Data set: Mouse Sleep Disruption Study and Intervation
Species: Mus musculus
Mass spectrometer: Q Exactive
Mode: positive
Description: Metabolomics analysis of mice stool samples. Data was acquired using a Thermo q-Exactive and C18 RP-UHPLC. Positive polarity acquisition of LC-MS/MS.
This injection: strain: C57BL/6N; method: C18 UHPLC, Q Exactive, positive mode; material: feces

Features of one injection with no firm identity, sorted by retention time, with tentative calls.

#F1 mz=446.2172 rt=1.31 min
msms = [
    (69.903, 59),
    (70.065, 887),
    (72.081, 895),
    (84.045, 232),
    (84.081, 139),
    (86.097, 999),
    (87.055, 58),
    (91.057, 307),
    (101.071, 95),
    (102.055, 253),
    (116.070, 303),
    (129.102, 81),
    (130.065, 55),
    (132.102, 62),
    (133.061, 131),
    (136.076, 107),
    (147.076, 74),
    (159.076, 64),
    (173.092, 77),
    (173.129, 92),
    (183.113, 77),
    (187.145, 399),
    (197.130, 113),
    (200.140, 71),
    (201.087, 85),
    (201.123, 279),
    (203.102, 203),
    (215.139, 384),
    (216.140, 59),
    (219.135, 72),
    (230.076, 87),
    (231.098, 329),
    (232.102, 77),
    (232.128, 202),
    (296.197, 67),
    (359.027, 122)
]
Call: Fragments with one fitting formula: 159.076 C6H11N2O3+, 130.065 C9H8N+, 116.070 C5H10NO2+, 102.055 C4H8NO2+, 101.071 C4H9N2O+, 87.055 C3H7N2O+, 86.097 C5H12N+, 84.081 C5H10N+, 84.045 C4H6NO+, 72.081 C4H10N+, 70.065 C4H8N+. Possible markers: 86.097 (leucine or isoleucine immonium), 84.045 (glutamate or glutamine fragment), 70.065 (proline immonium). Formula: undetermined. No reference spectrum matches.

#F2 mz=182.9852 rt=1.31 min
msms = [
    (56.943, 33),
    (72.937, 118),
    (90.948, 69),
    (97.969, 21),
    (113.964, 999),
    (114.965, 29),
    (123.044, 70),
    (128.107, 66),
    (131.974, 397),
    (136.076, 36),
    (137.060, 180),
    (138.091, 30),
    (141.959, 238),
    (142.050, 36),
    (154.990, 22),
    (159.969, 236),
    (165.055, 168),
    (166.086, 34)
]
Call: Likely inorganic or metal-containing ion. (p = 0.80)

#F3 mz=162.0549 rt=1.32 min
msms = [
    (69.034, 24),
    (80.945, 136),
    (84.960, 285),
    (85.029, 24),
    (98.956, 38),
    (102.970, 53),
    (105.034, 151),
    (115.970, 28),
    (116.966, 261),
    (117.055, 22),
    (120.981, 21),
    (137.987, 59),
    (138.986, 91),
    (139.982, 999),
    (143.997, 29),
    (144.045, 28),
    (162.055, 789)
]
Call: Probably not a sample metabolite as such: magnesium adduct ion, MgC3H12N3OS+. (p = 0.56)

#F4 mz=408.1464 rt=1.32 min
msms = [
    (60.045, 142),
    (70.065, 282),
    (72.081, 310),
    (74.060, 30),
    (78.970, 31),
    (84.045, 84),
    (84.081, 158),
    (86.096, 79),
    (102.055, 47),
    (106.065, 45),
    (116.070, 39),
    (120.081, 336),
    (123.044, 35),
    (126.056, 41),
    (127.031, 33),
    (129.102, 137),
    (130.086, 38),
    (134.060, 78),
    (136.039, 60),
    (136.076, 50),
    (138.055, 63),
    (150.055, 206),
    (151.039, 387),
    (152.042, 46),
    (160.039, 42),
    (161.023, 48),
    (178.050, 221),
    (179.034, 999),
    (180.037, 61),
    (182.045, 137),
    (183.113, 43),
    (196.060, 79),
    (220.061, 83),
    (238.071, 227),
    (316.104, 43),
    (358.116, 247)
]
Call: Likely formula C16H25NO11 ([M+H]+, ion C16H26NO11+). (p = 0.87).
Structure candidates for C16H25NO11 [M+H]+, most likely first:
  COC1(C(=O)O)CC(O)C(NC(C)=O)C(C(OC(C)=O)C(O)COC(C)=O)O1 (in silico), p=8%
  COC1(C(=O)O)CC(OC(C)=O)C(NC(C)=O)C(C(O)C(O)COC(C)=O)O1, p=4%
  not listed, p=88%
Fragment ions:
  316.104 C13H18NO8+ loss of C3H8O3
  220.061 C11H10NO4+ loss of C5H16O7
  196.060 C9H10NO4+
  182.045 C8H8NO4+
  179.034 C9H7O4+
  178.050 C9H8NO3+
  161.023 C9H5O3+
  160.039 C9H6NO2+
  151.039 C8H7O3+
  150.055 C8H8NO2+
  138.055 C7H8NO2+
  136.076 C8H10NO+
  136.039 C7H6NO2+
  134.060 C8H8NO+
  126.056 C6H8NO2+
  120.081 C8H10N+
  106.065 C7H8N+
  102.055 C4H8NO2+
  86.096 C5H12N+
  84.081 C5H10N+
  84.045 C4H6NO+
  72.081 C4H10N+
  70.065 C4H8N+
  60.045 C2H6NO+

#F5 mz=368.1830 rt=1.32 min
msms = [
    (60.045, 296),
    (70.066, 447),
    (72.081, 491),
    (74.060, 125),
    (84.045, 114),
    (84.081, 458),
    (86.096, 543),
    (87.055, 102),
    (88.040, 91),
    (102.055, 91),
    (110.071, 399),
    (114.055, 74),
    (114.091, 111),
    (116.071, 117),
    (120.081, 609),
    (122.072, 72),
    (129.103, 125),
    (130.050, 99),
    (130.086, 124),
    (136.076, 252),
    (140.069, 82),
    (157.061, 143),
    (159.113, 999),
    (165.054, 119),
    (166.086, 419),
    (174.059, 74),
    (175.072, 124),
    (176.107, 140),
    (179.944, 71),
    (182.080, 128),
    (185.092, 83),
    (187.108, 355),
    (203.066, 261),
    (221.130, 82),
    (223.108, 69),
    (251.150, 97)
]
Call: Tentatively Ser-Val-Tyr, CC(C)C(NC(=O)C(N)CO)C(=O)NC(Cc1ccc(O)cc1)C(=O)O or a related isomer (C17H25N3O6, [M+H]+). (p = 0.52).
Structure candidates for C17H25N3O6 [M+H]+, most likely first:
  Ser-Val-Tyr, CC(C)C(NC(=O)C(N)CO)C(=O)NC(Cc1ccc(O)cc1)C(=O)O, p=28%
  Val-Ser-Tyr, CC(C)C(N)C(=O)NC(CO)C(=O)NC(Cc1ccc(O)cc1)C(=O)O, p=5%
  not listed, p=67%
Fragment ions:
  251.150 C11H23O6+ loss of C6H3N3
  223.108 C11H15N2O3+ loss of C6H11NO3
  221.130 C12H17N2O2+ loss of C5H9NO4
  203.066 C7H11N2O5+ loss of C10H15NO
  187.108 C8H15N2O3+ loss of C9H11NO3
  185.092 C8H13N2O3+ loss of C9H13NO3
  182.080 C9H12NO3+ loss of C8H14N2O3
  176.107 C11H14NO+ loss of C6H12N2O5
  175.072 C6H11N2O4+ loss of C11H15NO2
  166.086 C9H12NO2+
  165.054 C9H9O3+
  159.113 C7H15N2O2+
  157.061 C6H9N2O3+
  136.076 C8H10NO+
  130.086 C6H12NO2+
  130.050 C5H8NO3+
  129.103 C6H13N2O+
  122.072 C6H8N3+
  120.081 C8H10N+
  116.071 C5H10NO2+
  114.091 C6H12NO+
  114.055 C5H8NO2+
  110.071 C5H8N3+
  102.055 C4H8NO2+
  88.040 C3H6NO2+
  87.055 C3H7N2O+
  86.096 C5H12N+
  84.081 C5H10N+
  84.045 C4H6NO+
  74.060 C3H8NO+
  72.081 C4H10N+
  70.066 C4H8N+
  60.045 C2H6NO+

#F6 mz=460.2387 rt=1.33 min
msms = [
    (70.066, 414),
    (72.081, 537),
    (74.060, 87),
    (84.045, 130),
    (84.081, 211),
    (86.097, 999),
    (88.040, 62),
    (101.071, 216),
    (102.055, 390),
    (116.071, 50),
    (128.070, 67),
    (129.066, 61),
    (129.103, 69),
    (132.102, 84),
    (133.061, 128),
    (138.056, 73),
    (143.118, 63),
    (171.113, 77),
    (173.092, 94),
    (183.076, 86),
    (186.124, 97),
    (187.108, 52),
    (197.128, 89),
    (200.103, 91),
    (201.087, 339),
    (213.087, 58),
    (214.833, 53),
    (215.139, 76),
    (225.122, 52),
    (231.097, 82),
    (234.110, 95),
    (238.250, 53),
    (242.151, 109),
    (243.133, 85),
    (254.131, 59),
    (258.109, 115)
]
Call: Likely formula C19H33N5O8 ([M+H]+, ion C19H34N5O8+). (p = 0.83).
Fragment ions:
  258.109 C10H16N3O5+
  243.133 C11H19N2O4+
  242.151 C11H20N3O3+
  234.110 C8H16N3O5+
  215.139 C10H19N2O3+
  213.087 C9H13N2O4+
  201.087 C8H13N2O4+
  200.103 C8H14N3O3+
  197.128 C10H17N2O2+
  187.108 C8H15N2O3+
  186.124 C8H16N3O2+
  183.076 C8H11N2O3+
  173.092 C7H13N2O3+
  171.113 C8H15N2O2+
  143.118 C7H15N2O+
  138.056 C7H8NO2+
  133.061 C4H9N2O3+
  132.102 C6H14NO2+
  129.103 C6H13N2O+
  129.066 C5H9N2O2+
  128.070 C6H10NO2+
  116.071 C5H10NO2+
  102.055 C4H8NO2+
  101.071 C4H9N2O+
  88.040 C3H6NO2+
  86.097 C5H12N+
  84.081 C5H10N+
  84.045 C4H6NO+
  74.060 C3H8NO+
  72.081 C4H10N+
  70.066 C4H8N+

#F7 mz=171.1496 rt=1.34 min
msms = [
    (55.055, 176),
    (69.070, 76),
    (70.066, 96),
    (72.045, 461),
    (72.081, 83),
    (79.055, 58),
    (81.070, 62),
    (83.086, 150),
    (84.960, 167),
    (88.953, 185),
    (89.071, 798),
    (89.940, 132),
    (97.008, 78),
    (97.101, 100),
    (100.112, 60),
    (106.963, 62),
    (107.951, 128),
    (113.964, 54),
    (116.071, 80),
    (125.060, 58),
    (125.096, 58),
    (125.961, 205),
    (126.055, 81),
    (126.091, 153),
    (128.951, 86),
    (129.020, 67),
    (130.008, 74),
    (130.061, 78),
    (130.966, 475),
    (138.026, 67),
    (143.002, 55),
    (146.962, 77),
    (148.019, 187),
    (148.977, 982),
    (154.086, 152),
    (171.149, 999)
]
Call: Likely formula C9H18N2O ([M+H]+, ion C9H19N2O+).

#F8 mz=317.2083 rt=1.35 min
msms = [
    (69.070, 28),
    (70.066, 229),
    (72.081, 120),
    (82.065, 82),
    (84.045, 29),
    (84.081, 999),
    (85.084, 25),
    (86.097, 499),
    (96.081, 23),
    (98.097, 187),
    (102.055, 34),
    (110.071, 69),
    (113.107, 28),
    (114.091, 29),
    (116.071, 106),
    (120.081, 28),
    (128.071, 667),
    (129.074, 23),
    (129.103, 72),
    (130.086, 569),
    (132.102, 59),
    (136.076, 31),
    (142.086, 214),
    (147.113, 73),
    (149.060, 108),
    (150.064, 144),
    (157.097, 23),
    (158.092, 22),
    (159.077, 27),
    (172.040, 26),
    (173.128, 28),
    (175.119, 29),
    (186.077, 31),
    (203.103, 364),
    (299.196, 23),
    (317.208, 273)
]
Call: Likely formula C15H28N2O5 ([M+H]+, ion C15H29N2O5+). Class: Carboxylic acids and derivatives. (p = 0.84).
Fragment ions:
  317.208 precursor
  203.103 C8H15N2O4+ loss of C7H14O
  149.060 C9H9O2+ loss of C6H20N2O3
  147.113 C6H15N2O2+ loss of C9H14O3
  142.086 C7H12NO2+ loss of C8H17NO3
  132.102 C6H14NO2+ loss of C9H15NO3
  130.086 C6H12NO2+ loss of C9H17NO3
  129.103 C6H13N2O+ loss of C9H16O4
  128.071 C6H10NO2+ loss of C9H19NO3
  116.071 C5H10NO2+
  98.097 C6H12N+
  86.097 C5H12N+
  84.081 C5H10N+
  82.065 C5H8N+
  72.081 C4H10N+
  70.066 C4H8N+

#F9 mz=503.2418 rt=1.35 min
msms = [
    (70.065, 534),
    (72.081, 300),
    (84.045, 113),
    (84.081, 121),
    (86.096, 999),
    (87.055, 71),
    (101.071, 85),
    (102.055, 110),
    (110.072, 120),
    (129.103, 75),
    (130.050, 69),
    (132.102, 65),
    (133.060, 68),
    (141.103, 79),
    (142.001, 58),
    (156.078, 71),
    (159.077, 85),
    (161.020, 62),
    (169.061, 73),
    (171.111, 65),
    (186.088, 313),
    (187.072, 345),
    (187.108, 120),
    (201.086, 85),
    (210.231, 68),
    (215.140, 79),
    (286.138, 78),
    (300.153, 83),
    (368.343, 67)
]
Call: Formula candidates: C27H36KN4O3+ (100% of fragment height). The first would be C27H36N4O3 as [M+K]+. Under C27H36KN4O3+: peaks explained: 215.140 C10H19N2O3+, 187.108 C8H15N2O3+, 186.088 C7H12N3O3+, 169.061 C7H9N2O3+, 159.077 C6H11N2O3+, 156.078 C6H15KNO+, 141.103 C7H13N2O+, 133.060 C4H9N2O3+, 132.102 C6H14NO2+, 130.050 C5H8NO3+, 129.103 C6H13N2O+, 110.072 C5H8N3+, 102.055 C4H8NO2+, 101.071 C4H9N2O+, 87.055 C3H7N2O+, 86.096 C5H12N+, 84.081 C5H10N+, 84.045 C4H6NO+, 72.081 C4H10N+, 70.065 C4H8N+. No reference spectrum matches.

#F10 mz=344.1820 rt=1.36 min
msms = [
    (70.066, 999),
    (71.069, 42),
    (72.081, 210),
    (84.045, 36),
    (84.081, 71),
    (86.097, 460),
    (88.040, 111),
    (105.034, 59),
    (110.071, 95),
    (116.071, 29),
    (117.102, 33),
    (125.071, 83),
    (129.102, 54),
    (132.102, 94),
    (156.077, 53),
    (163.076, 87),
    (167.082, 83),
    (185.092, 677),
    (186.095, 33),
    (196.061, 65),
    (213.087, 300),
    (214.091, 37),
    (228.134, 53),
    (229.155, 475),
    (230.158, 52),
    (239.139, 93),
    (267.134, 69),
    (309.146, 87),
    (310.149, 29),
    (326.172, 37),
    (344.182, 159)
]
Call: Tentatively Asp-Pro-Ile, CCC(C)C(NC(=O)C1CCCN1C(=O)C(N)CC(=O)O)C(=O)O or a related isomer (C15H25N3O6, [M+H]+). (p = 0.52).
Structure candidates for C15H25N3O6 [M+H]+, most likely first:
  Asp-Pro-Ile, CCC(C)C(NC(=O)C1CCCN1C(=O)C(N)CC(=O)O)C(=O)O, p=24%
  Asp-Pro-Leu, CC(C)CC(NC(=O)C1CCCN1C(=O)C(N)CC(=O)O)C(=O)O, p=16%
  not listed, p=60%
Fragment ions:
  344.182 precursor
  309.146 C15H21N2O5+ loss of H2O + NH3
  267.134 C13H19N2O4+ loss of C2H7NO2
  239.139 C12H19N2O3+ loss of C3H7NO3
  229.155 C11H21N2O3+ loss of C4H5NO3
  228.134 C10H18N3O3+ loss of C5H8O3
  213.087 C9H13N2O4+ loss of C6H13NO2
  196.061 C9H10NO4+ loss of C6H16N2O2
  185.092 C8H13N2O3+ loss of C7H13NO3
  167.082 C8H11N2O2+ loss of C7H15NO4
  163.076 C10H11O2+ loss of C5H15N3O4
  156.077 C6H10N3O2+ loss of C9H16O4
  132.102 C6H14NO2+
  129.102 C6H13N2O+
  125.071 C6H9N2O+
  110.071 C5H8N3+
  105.034 C7H5O+
  88.040 C3H6NO2+
  86.097 C5H12N+
  84.081 C5H10N+
  72.081 C4H10N+
  70.066 C4H8N+

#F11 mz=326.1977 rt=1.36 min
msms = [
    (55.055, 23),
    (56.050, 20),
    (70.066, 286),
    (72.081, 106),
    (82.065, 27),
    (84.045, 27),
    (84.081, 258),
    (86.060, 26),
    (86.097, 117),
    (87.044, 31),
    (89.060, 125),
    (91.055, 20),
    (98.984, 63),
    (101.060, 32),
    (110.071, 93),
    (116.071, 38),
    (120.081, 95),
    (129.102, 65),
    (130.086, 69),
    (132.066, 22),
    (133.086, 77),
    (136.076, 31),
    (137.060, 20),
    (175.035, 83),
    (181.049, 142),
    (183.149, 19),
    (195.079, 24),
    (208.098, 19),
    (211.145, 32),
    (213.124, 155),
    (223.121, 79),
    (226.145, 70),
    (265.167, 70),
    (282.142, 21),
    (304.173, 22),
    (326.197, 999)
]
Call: Tentative composition C17H28NO5+. The call may need more than this one scan. (p = 0.56).
Fragment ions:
  326.197 precursor
  265.167 C15H23NO3+•
  226.145 C12H20NO3+ loss of C5H8O2
  223.121 C12H17NO3+•
  208.098 C11H14NO3+ loss of C6H14O2
  181.049 C9H9O4+ loss of C8H19NO
  137.060 C8H9O2+ loss of C9H19NO3
  136.076 C8H10NO+ loss of C9H18O4
  132.066 C5H10NO3+ loss of C12H18O2
  130.086 C6H12NO2+ loss of C11H16O3
  120.081 C8H10N+
  116.071 C5H10NO2+
  101.060 C5H9O2+
  91.055 C7H7+
  87.044 C4H7O2+
  86.097 C5H12N+
  86.060 C4H8NO+
  84.081 C5H10N+
  84.045 C4H6NO+
  82.065 C5H8N+
  72.081 C4H10N+
  70.066 C4H8N+
  56.050 C3H6N+
  55.055 C4H7+

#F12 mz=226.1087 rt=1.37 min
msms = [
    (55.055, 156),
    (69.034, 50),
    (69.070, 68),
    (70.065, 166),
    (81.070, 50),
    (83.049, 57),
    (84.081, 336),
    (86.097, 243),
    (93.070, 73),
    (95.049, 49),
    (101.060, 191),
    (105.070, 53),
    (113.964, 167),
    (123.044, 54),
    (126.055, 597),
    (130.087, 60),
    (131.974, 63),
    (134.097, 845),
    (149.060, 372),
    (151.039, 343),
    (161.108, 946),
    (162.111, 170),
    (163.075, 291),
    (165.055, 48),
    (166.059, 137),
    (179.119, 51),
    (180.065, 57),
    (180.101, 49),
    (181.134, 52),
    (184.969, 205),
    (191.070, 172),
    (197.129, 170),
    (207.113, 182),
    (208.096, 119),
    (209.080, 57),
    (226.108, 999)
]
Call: Likely formula C11H15NO4 ([M+H]+, ion C11H16NO4+). (p = 0.74).
Structure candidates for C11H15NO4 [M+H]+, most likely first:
  5-(3-hydroxy-2-methyl-4-oxo-1-pyridinyl)pentanoic acid, Cc1c(O)c(=O)ccn1CCCCC(=O)O, p=15%
  not listed, p=85%
Fragment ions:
  226.108 precursor
  209.080 C11H13O4+ loss of NH3
  208.096 C11H14NO3+ loss of H2O
  191.070 C11H11O3+ loss of H2O + NH3
  180.101 C10H14NO2+ loss of CH2O2
  180.065 C9H10NO3+ loss of C2H6O
  165.055 C9H9O3+ loss of C2H7NO
  163.075 C10H11O2+ loss of CH5NO2
  151.039 C8H7O3+ loss of C3H9NO
  149.060 C9H9O2+ loss of C2H7NO2
  134.097 C9H12N+ loss of C2H4O4
  130.087 C6H12NO2+ loss of C5H4O2
  126.055 C6H8NO2+ loss of C5H8O2
  123.044 C7H7O2+ loss of C4H9NO2
  105.070 C8H9+ loss of C3H7NO4
  101.060 C5H9O2+ loss of C6H7NO2
  95.049 C6H7O+ loss of C5H9NO3
  93.070 C7H9+ loss of C4H7NO4
  86.097 C5H12N+ loss of C6H4O4
  84.081 C5H10N+ loss of C6H6O4
  83.049 C5H7O+ loss of C6H9NO3
  81.070 C6H9+ loss of C5H7NO4
  70.065 C4H8N+ loss of C7H8O4
  69.070 C5H9+ loss of C6H7NO4
  69.034 C4H5O+ loss of C7H11NO3
  55.055 C4H7+ loss of C7H9NO4

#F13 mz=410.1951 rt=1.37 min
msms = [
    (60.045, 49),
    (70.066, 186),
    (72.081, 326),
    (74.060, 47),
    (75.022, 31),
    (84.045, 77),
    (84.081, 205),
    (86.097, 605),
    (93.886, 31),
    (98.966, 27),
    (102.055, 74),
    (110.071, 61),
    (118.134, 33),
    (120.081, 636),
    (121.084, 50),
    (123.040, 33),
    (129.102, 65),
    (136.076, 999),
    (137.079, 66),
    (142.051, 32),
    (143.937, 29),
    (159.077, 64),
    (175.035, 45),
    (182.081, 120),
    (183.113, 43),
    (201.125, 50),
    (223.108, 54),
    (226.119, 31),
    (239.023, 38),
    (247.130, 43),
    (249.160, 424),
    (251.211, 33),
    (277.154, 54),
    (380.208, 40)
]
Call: Tentatively Glu-Val-Tyr, CC(C)C(NC(=O)C(N)CCC(=O)O)C(=O)NC(Cc1ccc(O)cc1)C(=O)O or a related isomer (C19H27N3O7, [M+H]+). This scan alone may not settle the call. (p = 0.51).
Structure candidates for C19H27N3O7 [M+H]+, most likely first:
  Val-Glu-Tyr, CC(C)C(N)C(=O)NC(CCC(=O)O)C(=O)NC(Cc1ccc(O)cc1)C(=O)O, p=12%
  Glu-Val-Tyr, CC(C)C(NC(=O)C(N)CCC(=O)O)C(=O)NC(Cc1ccc(O)cc1)C(=O)O, p=7%
  not listed, p=81%
Fragment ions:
  277.154 C15H21N2O3+ loss of C4H7NO4
  249.160 C14H21N2O2+ loss of C5H7NO5
  247.130 C10H19N2O5+ loss of C9H9NO2
  223.108 C11H15N2O3+ loss of C8H13NO4
  201.125 C9H17N2O3+
  183.113 C9H15N2O2+
  182.081 C9H12NO3+
  175.035 C5H7N2O5+
  159.077 C6H11N2O3+
  136.076 C8H10NO+
  129.102 C6H13N2O+
  120.081 C8H10N+
  110.071 C5H8N3+
  102.055 C4H8NO2+
  86.097 C5H12N+
  84.081 C5H10N+
  84.045 C4H6NO+
  74.060 C3H8NO+
  72.081 C4H10N+
  70.066 C4H8N+
  60.045 C2H6NO+

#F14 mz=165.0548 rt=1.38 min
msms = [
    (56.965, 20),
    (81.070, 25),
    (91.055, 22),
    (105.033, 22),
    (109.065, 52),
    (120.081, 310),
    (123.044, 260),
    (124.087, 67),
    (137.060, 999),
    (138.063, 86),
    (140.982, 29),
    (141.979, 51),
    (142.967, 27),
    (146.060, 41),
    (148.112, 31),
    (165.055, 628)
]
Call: Losses from the precursor: CO to 137.060, C2H2O to 123.044. Formula: undetermined. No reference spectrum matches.

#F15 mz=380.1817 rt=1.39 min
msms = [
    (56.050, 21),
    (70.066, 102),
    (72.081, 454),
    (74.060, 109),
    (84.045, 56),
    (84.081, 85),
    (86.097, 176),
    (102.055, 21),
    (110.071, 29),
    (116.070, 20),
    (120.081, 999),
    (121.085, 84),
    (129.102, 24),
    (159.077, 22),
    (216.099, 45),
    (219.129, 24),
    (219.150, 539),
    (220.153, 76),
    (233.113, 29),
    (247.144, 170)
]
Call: Tentatively Val-Phe-Asp, CC(C)C(N)C(=O)NC(Cc1ccccc1)C(=O)NC(CC(=O)O)C(=O)O or a related isomer (C18H25N3O6, [M+H]+). Class: Polypeptides. (p = 0.61).
Structure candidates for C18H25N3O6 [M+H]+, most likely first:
  Val-Phe-Asp, CC(C)C(N)C(=O)NC(Cc1ccccc1)C(=O)NC(CC(=O)O)C(=O)O, p=61%
  not listed, p=39%
Fragment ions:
  247.144 C14H19N2O2+ loss of C4H7NO4
  219.150 C13H19N2O+ loss of C5H7NO5
  216.099 C8H14N3O4+ loss of C10H12O2
  120.081 C8H10N+
  86.097 C5H12N+
  84.081 C5H10N+
  84.045 C4H6NO+
  74.060 C3H8NO+
  72.081 C4H10N+
  70.066 C4H8N+

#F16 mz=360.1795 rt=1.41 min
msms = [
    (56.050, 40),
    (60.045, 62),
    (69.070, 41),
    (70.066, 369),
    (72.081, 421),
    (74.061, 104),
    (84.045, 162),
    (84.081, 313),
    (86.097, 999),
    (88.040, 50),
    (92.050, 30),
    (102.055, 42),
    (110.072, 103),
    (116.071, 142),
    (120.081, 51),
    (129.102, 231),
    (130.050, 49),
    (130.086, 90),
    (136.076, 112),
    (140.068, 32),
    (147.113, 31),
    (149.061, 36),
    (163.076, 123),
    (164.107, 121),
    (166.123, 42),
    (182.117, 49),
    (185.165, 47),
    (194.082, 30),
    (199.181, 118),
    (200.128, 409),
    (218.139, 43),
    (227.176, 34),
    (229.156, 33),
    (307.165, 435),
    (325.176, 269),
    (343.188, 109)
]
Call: Fragments with one fitting formula: 120.081 C8H10N+, 116.071 C5H10NO2+, 86.097 C5H12N+, 84.081 C5H10N+, 84.045 C4H6NO+, 74.061 C3H8NO+, 72.081 C4H10N+, 70.066 C4H8N+, 60.045 C2H6NO+. Possible markers: 86.097 (leucine or isoleucine immonium), 84.081 (lysine or pipecolate immonium), 84.045 (glutamate or glutamine fragment). Formula: undetermined. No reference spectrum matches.
